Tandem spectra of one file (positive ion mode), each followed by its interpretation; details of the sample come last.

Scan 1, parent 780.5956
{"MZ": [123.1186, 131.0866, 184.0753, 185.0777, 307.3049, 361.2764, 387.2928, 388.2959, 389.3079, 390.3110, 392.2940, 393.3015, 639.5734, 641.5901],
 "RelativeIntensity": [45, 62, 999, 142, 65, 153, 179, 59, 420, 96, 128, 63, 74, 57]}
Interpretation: Tentative composition C45H83NO7P+. Likely class: Glycerophospholipids. A better scan would help confirm this. Estimated probability 0.85. It comes off at 10.9 min.

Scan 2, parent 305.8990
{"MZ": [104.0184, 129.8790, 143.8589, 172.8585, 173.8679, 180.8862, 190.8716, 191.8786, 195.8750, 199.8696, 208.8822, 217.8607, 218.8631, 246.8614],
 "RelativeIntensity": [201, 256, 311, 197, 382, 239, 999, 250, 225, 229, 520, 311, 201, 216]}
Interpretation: Ranked ion formulas (unconfirmed): C7H5BrN3O2S2+ 0.17. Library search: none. It comes off at 8.6 min.

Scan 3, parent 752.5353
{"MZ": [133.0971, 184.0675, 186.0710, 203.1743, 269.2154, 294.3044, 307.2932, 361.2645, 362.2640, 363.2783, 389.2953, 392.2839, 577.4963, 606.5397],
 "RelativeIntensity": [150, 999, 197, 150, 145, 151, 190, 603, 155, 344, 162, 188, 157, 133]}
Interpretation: Formula: undetermined. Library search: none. It comes off at 6.4 min.

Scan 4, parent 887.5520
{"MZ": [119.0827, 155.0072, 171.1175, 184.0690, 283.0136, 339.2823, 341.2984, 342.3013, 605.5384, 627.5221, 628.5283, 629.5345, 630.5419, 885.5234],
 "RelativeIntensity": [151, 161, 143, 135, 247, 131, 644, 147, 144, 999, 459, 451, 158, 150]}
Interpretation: Tentatively the lipid PI 36:1 (C45H85O13P, [M+Na]+). A better scan would help confirm this. Estimated probability 0.61. It comes off at 6.3 min.

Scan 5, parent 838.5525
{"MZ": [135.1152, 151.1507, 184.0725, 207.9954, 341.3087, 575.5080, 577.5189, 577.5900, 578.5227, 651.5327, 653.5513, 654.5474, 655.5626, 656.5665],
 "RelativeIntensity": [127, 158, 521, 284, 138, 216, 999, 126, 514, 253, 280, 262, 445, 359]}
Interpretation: Tentatively the lipid PS 40:5 (C46H80NO10P, [M+H]+). A better scan would help confirm this. Estimated probability 0.68. It comes off at 11.7 min.

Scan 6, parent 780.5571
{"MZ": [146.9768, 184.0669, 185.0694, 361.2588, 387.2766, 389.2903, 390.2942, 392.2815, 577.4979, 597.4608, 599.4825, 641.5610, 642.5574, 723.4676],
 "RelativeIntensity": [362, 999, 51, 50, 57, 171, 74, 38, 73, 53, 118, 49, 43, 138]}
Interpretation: Tentative composition C44H79NO8P+. Much of the strong signal is not assigned to this ion. It comes off at 3.2 min.

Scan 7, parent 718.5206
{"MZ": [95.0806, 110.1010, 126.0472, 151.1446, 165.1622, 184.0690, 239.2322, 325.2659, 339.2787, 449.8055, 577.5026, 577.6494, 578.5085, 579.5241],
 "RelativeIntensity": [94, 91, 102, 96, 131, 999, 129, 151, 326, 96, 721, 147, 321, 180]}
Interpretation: Losses from the precursor: C2H8NO4P to 577.5026. Formula: undetermined. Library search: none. It comes off at 7.5 min.

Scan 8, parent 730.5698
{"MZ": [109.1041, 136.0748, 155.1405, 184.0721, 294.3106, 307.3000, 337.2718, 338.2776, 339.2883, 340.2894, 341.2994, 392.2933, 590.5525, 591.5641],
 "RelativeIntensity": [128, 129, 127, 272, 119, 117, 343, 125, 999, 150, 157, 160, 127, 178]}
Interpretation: Peaks explained: 339.2883 C21H39O3+, 337.2718 C21H37O3+, 136.0748 C8H10NO+. Likely formula C41H80NO7P ([M+H]+, ion C41H81NO7P+). Likely class: Glycerophospholipids. Estimated probability 0.95. It comes off at 3.8 min.

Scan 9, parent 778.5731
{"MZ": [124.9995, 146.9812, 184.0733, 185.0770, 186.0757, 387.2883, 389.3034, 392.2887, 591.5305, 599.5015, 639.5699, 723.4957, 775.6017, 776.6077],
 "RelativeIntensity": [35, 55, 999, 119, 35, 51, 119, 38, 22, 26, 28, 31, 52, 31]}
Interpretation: Fragment formulas: 389.3034 C25H41O3+, 387.2883 C25H39O3+. Likely formula C45H80NO7P ([M+H]+, ion C45H81NO7P+). Estimated probability 0.73. It comes off at 3.1 min.

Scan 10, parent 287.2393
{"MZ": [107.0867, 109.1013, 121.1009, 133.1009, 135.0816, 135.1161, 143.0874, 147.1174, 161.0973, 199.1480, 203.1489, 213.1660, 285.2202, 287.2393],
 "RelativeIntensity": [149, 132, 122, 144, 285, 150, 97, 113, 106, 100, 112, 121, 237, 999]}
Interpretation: Low-mass fragments fit 147.1174 C11H15+, 109.1013 C8H13+. Formula: undetermined. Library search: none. It comes off at 10.8 min.

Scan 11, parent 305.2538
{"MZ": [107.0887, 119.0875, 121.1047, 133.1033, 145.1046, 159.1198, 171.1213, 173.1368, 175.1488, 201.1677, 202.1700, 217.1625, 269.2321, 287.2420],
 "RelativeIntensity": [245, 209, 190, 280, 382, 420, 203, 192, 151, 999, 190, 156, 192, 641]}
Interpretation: Losses from the precursor: H2O to 287.2420, 2 H2O to 269.2321. Formula: undetermined. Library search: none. It comes off at 10.6 min.

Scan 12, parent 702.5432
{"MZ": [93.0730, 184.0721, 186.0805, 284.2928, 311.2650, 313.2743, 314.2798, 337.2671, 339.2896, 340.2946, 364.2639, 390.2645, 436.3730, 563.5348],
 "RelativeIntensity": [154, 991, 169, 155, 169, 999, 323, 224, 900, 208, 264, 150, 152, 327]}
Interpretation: Fragments: 364.2639 C25H34NO+, 339.2896 C21H39O3+, 313.2743 C19H37O3+. Tentative composition C39H77NO7P+. Estimated probability 0.77. It comes off at 3.6 min.

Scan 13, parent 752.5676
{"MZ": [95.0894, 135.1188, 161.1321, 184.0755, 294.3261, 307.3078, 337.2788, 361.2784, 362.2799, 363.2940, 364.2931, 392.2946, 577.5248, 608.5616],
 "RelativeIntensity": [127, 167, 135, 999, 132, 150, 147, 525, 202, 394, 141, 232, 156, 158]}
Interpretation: Low-mass fragments fit 161.1321 C12H17+. Formula: undetermined. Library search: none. It comes off at 11.4 min.

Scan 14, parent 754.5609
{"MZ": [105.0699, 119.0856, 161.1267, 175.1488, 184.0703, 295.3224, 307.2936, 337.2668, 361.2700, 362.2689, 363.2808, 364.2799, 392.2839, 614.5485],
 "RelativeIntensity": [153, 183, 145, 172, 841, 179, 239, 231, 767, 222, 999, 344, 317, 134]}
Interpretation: Low-mass fragments fit 119.0856 C9H11+, 105.0699 C8H9+. Formula: undetermined. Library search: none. It comes off at 11.3 min.

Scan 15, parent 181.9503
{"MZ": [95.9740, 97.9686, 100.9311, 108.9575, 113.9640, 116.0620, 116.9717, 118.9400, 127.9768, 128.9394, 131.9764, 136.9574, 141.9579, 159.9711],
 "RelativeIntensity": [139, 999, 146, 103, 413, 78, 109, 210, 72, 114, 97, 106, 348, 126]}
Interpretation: Likely inorganic or metal-containing ion. Estimated probability 0.80. It comes off at 9.0 min.

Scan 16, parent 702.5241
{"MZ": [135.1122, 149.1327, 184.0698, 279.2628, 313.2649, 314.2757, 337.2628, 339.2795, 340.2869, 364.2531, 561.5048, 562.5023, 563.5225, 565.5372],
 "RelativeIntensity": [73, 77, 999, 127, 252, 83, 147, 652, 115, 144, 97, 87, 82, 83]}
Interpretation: Low-mass fragments fit 149.1327 C11H17+. Formula: undetermined. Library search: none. It comes off at 6.7 min.

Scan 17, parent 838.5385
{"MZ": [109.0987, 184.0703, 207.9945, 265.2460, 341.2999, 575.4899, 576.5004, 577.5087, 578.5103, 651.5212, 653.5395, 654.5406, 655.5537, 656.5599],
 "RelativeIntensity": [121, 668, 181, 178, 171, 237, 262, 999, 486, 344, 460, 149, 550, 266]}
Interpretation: Formula: undetermined. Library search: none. It comes off at 11.5 min.

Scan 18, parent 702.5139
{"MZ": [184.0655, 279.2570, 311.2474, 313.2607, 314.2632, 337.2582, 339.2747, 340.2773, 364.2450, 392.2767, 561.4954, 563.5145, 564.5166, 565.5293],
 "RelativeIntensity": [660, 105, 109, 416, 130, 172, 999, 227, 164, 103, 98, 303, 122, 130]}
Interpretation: Formula: undetermined. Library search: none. It comes off at 2.9 min.

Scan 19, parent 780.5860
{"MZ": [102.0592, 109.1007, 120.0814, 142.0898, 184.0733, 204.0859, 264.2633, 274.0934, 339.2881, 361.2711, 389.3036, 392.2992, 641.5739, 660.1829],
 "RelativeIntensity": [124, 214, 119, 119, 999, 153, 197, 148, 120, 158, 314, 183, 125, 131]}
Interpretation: Assigned ions: 389.3036 C25H41O3+, 361.2711 C23H37O3+, 109.1007 C8H13+. Tentative composition C45H83NO7P+. Likely class: Glycerophospholipids. Estimated probability 0.57. It comes off at 3.8 min.

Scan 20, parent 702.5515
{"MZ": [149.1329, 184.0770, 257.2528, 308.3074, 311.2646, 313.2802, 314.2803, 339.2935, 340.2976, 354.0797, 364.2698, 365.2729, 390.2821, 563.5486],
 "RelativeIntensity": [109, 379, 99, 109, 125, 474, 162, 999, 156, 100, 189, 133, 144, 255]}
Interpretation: Low-mass fragments fit 149.1329 C11H17+. Formula: undetermined. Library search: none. It comes off at 10.5 min.

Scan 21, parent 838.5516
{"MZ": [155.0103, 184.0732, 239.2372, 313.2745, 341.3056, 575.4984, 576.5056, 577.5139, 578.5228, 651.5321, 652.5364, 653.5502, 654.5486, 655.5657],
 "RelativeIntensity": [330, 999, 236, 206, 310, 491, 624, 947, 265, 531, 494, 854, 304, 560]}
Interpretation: Formula: undetermined. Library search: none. It comes off at 7.7 min.

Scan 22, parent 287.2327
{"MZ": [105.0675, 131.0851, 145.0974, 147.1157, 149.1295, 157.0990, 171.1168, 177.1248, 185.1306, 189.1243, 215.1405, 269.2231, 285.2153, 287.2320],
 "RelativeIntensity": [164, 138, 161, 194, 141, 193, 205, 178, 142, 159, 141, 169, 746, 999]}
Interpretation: Losses from the precursor: H2O to 269.2231. Ranked ion formulas (unconfirmed): C15H31N2O3+ 0.60. Top candidate: [M+H]+ of C15H30N2O3. If C15H31N2O3+: assigned ions: 269.2231 C15H29N2O2+, 189.1243 C8H17N2O3+, 147.1157 C11H15+, 145.0974 C6H13N2O2+, 131.0851 C10H11+. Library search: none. It comes off at 2.8 min.

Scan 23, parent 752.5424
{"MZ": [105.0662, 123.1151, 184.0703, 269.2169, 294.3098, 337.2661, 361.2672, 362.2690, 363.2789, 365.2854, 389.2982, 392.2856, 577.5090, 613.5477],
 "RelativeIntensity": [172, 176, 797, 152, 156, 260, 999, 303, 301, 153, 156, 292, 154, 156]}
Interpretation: Assigned ions: 365.2854 C26H37O+, 123.1151 C9H15+. Tentative composition C39H79NO10P+. Estimated probability 0.57. It comes off at 10.5 min.

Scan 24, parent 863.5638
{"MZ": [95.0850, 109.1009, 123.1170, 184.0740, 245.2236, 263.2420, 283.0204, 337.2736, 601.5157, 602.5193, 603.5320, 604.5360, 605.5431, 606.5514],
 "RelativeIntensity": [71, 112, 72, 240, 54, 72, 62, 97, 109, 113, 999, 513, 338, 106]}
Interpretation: Tentatively the lipid PI 36:2 (C45H83O13P, [M+H]+). A better scan would help confirm this. Estimated probability 0.65. It comes off at 11.5 min.

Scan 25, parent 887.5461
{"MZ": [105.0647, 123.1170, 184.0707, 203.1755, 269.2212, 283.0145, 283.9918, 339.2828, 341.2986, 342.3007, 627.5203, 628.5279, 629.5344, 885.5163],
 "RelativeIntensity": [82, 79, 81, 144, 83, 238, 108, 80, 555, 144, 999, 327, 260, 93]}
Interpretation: Low-mass fragments fit 123.1170 C9H15+, 105.0647 C3H9N2O2+. Formula: undetermined. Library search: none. It comes off at 3.4 min.

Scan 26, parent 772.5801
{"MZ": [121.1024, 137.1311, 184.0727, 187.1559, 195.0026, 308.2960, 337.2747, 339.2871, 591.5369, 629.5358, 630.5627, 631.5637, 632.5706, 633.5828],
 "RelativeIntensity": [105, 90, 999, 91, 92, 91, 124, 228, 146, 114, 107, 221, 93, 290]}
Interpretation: Losses from the precursor: C2H8NO4P to 631.5637. Peaks explained: 633.5828 C41H77O4+, 631.5637 C41H75O4+, 339.2871 C21H39O3+. Tentative composition C43H83NO8P+. Estimated probability 0.74. It comes off at 11.7 min.

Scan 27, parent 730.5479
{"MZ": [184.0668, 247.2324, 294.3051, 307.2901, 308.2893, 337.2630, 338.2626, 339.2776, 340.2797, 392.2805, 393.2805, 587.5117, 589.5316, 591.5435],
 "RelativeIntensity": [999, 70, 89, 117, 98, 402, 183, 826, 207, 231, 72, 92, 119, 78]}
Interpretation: Losses from the precursor: C2H8NO4P to 589.5316. Formula: undetermined. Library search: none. It comes off at 3.3 min.

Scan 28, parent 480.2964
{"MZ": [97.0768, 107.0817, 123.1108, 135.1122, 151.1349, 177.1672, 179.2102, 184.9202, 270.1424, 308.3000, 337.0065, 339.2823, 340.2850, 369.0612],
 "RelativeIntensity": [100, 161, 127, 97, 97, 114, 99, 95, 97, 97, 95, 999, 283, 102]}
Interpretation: Low-mass fragments fit 97.0768 C5H9N2+. Formula: undetermined. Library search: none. It comes off at 6.3 min.

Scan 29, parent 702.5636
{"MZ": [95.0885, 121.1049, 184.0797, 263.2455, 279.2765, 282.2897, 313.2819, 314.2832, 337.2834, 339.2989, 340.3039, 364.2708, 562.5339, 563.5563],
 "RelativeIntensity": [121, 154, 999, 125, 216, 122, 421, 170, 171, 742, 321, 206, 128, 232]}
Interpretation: Formula: undetermined. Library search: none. It comes off at 6.7 min.

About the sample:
Instrument: maXis
This injection: method: aqueous extract, maXis; run type: blank
Study: Human dataset
